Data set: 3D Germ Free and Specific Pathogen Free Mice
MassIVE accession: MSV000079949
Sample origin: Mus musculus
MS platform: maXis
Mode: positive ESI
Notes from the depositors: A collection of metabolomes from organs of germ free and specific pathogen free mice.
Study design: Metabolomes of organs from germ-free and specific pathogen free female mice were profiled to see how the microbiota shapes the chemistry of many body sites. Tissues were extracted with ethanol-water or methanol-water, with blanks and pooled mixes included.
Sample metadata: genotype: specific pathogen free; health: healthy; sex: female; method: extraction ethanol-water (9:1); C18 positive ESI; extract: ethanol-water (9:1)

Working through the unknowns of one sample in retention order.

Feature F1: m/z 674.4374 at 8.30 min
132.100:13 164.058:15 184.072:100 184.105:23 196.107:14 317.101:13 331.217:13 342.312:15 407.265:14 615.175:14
Ion formula probably C35H65NO9P+. This scan alone may not settle the call.

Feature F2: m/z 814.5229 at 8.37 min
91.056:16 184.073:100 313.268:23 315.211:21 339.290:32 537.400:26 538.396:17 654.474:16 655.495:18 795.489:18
Ion formula probably C43H77NO11P+. Estimated probability 0.54.
Peak assignments: m/z 339.290 C21H39O3+; m/z 315.211 C24H27+

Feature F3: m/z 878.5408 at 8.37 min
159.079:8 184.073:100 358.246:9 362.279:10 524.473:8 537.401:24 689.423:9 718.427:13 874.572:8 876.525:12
Ion formula probably C44H81NO14P+. Another ion of the same compound would help confirm this. Estimated probability 0.55.
Peak assignments: m/z 718.427 C36H65NO11P+ (loss of C8H16O3); m/z 689.423 C32H66O13P+ (loss of C12H15NO); m/z 537.401 C28H57O9+

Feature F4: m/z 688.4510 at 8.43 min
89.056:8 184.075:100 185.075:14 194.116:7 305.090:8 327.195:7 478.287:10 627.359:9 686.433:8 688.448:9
Tentatively the lipid PS 30:1 (C36H68NO10P, [M+H-H2O]+). This scan alone may not settle the call. Estimated probability 0.69.

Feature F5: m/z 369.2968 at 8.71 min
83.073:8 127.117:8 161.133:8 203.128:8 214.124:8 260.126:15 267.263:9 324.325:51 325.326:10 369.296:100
Fragments with one fitting formula: 161.133 C12H17+.

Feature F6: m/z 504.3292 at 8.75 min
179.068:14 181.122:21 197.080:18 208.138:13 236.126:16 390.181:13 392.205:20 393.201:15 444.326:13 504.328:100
Ion formula probably C27H47NNaO6+. This scan alone may not settle the call.

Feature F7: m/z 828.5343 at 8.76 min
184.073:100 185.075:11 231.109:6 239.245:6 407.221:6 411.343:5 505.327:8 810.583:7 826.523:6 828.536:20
Ion formula probably C44H79NO11P+. Estimated probability 0.57.
Peak assignments: m/z 828.536 C44H79NO11P+ (precursor); m/z 505.327 C26H50O7P+
Possible structures for C44H78NO11P [M+H]+ (probability): CCCCCC=CCC1C(=CC2OC2CCCC(=O)OC(COC(=O)CCCCCCCCCCCCCCC)COP(=O)([O-])OCC[N+](C)(C)C)C(=O)CC1O (30%); other (70%)

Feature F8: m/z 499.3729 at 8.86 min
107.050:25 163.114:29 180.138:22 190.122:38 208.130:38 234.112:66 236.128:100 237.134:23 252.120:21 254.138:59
Fragments with one fitting formula: 107.050 C7H7O+.

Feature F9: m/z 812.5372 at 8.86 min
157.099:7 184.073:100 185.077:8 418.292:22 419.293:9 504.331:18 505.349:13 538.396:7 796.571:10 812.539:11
Tentatively the lipid PS 38:4 (C44H78NO10P, [M+H]+). This scan alone may not settle the call. Estimated probability 0.65.

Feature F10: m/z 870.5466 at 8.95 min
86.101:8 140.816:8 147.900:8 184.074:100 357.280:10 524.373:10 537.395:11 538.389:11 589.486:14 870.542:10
Ion formula probably C46H81NO12P+. Likely class: Glycerophospholipids. Estimated probability 0.59.
Peak assignments: m/z 870.542 C46H81NO12P+ (precursor); m/z 537.395 C35H53O4+; m/z 357.280 C24H37O2+

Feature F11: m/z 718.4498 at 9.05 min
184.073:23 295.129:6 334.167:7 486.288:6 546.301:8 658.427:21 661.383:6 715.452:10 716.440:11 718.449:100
Precursor loses C2H4O2 to 658.427.

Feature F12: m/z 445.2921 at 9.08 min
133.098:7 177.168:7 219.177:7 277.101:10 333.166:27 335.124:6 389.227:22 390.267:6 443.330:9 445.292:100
Ion formula probably C25H42NaO5+. Another ion of the same compound would help confirm this.

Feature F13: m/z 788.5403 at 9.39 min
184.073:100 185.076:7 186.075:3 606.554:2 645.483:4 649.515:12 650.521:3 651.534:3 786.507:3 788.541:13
Likely formula C42H78NO10P ([M+H]+, ion C42H79NO10P+). Estimated probability 0.83.
Peak assignments: m/z 788.541 C42H79NO10P+ (precursor); m/z 649.515 C36H74O7P+ (loss of C6H5NO3)

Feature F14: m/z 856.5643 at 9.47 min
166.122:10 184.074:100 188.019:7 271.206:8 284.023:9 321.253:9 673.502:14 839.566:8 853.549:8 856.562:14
Ion formula C46H83NO11P+; adduct and structure open. This scan alone may not settle the call. Estimated probability 0.91.
Peak assignments: m/z 271.206 C19H27O+; m/z 188.019 C6H6NO6+; m/z 166.122 C10H16NO+

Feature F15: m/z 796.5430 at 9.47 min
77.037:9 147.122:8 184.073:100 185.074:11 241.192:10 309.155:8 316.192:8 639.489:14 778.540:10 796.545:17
Ion formula probably C44H79NO9P+. This scan alone may not settle the call. Estimated probability 0.73.
Peak assignments: m/z 796.545 C44H79NO9P+ (precursor); m/z 778.540 C44H77NO8P+ (loss of H2O); m/z 639.489 C41H68O3P+ (loss of C3H11NO6); m/z 316.192 C19H26NO3+

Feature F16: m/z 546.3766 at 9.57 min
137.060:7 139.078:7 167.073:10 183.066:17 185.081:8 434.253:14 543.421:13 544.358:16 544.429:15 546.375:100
Unknown.

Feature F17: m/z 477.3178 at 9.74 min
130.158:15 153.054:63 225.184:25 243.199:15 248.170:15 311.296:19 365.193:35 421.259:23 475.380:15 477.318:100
Fragments with one fitting formula: 130.158 C8H20N+.

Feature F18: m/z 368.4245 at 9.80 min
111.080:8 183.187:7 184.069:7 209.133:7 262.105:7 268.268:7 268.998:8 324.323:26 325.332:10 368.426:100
Ion formula probably C25H54N+.

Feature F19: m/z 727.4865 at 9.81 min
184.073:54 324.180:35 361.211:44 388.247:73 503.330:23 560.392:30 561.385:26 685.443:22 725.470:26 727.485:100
Precursor loses C3H6 to 685.443. Ranked ion formulas (unconfirmed): C40H68N2NaO8+ 0.09.

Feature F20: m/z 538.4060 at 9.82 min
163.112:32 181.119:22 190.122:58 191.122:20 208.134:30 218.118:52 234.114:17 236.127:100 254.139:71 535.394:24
Ion formula probably C31H56NO6+. Estimated probability 0.65.
Peak assignments: m/z 254.139 C13H20NO4+; m/z 236.127 C13H18NO3+; m/z 234.114 C13H16NO3+; m/z 218.118 C13H16NO2+; m/z 208.134 C12H18NO2+; m/z 190.122 C12H16NO+; m/z 163.112 C11H15O+

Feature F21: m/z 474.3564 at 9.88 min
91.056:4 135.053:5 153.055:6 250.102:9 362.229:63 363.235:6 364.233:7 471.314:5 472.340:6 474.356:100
Ion formula probably C29H48NO4+.

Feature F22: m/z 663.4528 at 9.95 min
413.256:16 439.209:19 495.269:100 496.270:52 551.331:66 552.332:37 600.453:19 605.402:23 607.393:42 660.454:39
Likely formula C42H63O4P ([M+H]+, ion C42H64O4P+).

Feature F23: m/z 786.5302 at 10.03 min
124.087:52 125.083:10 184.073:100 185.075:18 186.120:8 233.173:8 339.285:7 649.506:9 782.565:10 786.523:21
Tentatively the lipid PC 34:4;O2 (C42H77NO10P, [M]+). Estimated probability 0.57.
Peak assignments: m/z 786.523 C42H77NO10P+ (precursor); m/z 649.506 C39H69O7+ (loss of C3H8NO3P); m/z 233.173 C12H25O4+

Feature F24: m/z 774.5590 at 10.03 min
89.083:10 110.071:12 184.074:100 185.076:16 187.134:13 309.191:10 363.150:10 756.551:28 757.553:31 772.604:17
Tentatively the lipid PC 34:2;O (C42H80NO9P, [M+H]+). This scan alone may not settle the call. Estimated probability 0.58.
Peak assignments: m/z 756.551 C42H79NO8P+ (loss of H2O)

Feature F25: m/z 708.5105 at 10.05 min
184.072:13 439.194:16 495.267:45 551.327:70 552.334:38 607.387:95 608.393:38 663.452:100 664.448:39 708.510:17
Ion formula probably C49H67NNaO+. This scan alone may not settle the call. Estimated probability 0.77.
Peak assignments: m/z 708.510 C49H67NNaO+ (precursor); m/z 664.448 C46H59NNaO+ (loss of C3H8); m/z 663.452 C47H60NaO+ (loss of C2H7N); m/z 552.334 C39H45NaO+•; m/z 551.327 C39H44NaO+ (loss of C10H23N); m/z 495.267 C35H36NaO+

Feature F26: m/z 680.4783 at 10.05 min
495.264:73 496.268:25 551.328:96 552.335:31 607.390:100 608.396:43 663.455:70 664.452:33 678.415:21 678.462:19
Ion formula probably C42H67NO4P+. Estimated probability 0.86.
Peak assignments: m/z 664.452 C41H63NO4P+ (loss of CH4); m/z 663.455 C42H64O4P+ (loss of NH3); m/z 607.390 C38H56O4P+ (loss of C4H11N); m/z 552.335 C34H49O4P+•; m/z 551.328 C34H48O4P+ (loss of C8H19N); m/z 495.264 C30H40O4P+ (loss of C12H27N)

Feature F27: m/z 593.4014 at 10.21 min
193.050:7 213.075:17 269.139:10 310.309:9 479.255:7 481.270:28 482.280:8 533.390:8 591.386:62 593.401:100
Ion formula probably C32H58NaO8+. This scan alone may not settle the call.

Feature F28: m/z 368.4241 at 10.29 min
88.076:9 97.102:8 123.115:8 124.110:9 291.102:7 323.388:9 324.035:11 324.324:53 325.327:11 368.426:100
Ion formula probably C25H54N+. This scan alone may not settle the call.

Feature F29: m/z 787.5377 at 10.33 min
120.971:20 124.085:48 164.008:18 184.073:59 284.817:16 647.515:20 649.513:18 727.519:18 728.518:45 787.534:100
Precursor loses C2H4O2 to 727.519.

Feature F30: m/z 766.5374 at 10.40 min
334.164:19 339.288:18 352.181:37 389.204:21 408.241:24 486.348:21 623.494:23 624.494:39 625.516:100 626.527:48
Ion formula probably C43H77NO8P+. Estimated probability 0.88.
Peak assignments: m/z 626.527 C37H73NO4P+ (loss of C6H4O4); m/z 408.241 C23H37O4P+•; m/z 339.288 C21H39O3+

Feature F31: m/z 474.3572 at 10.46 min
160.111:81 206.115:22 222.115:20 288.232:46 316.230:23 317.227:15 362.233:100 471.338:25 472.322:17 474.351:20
Ion formula probably C29H48NO4+.

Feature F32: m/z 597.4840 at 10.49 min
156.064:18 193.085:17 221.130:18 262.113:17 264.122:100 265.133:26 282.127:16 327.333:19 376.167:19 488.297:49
Ion formula probably C34H65N2O6+. Another ion of the same compound would help confirm this.

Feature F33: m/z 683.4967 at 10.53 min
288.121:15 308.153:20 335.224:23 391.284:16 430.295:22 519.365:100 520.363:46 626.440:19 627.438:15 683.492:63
No confident match or formula.

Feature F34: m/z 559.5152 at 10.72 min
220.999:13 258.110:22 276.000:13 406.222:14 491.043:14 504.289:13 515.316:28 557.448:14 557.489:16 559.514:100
Ion formula probably C34H68N2NaO2+. Another ion of the same compound would help confirm this. Much of the strong signal is not assigned to this ion.
